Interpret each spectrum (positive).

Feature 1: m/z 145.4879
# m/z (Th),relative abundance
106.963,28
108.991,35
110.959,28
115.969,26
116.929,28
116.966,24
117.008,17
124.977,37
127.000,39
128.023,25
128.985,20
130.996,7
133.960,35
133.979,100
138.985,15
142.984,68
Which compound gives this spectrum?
Likely inorganic or metal-containing ion. This scan alone may not settle the call. Retention 2.4 min.

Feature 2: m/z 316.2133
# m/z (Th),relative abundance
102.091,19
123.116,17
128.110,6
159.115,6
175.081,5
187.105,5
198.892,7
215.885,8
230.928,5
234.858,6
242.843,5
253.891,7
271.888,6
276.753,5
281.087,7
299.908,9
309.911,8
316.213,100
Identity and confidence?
Ion formula probably C16H30NO5+. This scan alone may not settle the call. Retention 2.2 min.

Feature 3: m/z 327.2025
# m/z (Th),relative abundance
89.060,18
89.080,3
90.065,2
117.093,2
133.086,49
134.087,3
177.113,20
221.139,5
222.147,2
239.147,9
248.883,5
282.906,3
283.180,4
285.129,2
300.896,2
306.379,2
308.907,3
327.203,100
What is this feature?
[M+H]+ of C14H30O8; best candidate, uncertain: heptaethylene glycol, OCCOCCOCCOCCOCCOCCOCCO. This scan alone may not settle the call. Retention 2.3 min.
Fragment ions: 89.060 C4H9O2+; 133.086 C6H13O3+; 177.113 C8H17O4+; 221.139 C10H21O5+; 239.147 C10H23O6+ (loss of C4H8O2); 327.203 C14H31O8+ precursor
Possible structures for C14H30O8 [M+H]+ (probability): heptaethylene glycol, OCCOCCOCCOCCOCCOCCOCCO (54%); something else (46%)

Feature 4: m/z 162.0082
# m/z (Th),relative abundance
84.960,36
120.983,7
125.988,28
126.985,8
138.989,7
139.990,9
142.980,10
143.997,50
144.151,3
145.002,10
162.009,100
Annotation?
Likely inorganic or metal-containing ion. Retention 2.4 min.

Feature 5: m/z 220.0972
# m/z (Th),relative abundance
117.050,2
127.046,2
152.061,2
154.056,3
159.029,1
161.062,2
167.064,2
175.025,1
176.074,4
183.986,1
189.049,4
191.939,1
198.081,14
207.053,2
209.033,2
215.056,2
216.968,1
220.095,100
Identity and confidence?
Ion formula probably C12H14NO3+. This scan alone may not settle the call. Retention 2.4 min.

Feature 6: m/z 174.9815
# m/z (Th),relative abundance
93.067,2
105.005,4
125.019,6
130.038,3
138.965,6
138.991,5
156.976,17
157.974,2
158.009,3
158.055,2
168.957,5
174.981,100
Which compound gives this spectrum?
Likely inorganic or metal-containing ion. This scan alone may not settle the call. Retention 2.2 min.

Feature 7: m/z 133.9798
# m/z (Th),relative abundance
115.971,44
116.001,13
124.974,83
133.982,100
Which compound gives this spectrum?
Likely inorganic or metal-containing ion. This scan alone may not settle the call. Retention 2.2 min.

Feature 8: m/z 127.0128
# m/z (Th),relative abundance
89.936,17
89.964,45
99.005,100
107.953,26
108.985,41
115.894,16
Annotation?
Likely inorganic or metal-containing ion. This scan alone may not settle the call. Retention 2.2 min.

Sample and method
Species: Homo sapiens
Acquired on: maXis
Run details: extract: ethanol-water 1:1; clinical group: healthy; method: C18 reverse phase, ESI positive, maXis; material: facial skin swab
Project: Shiseido skin samples
Tags: skin, beauty products
Repository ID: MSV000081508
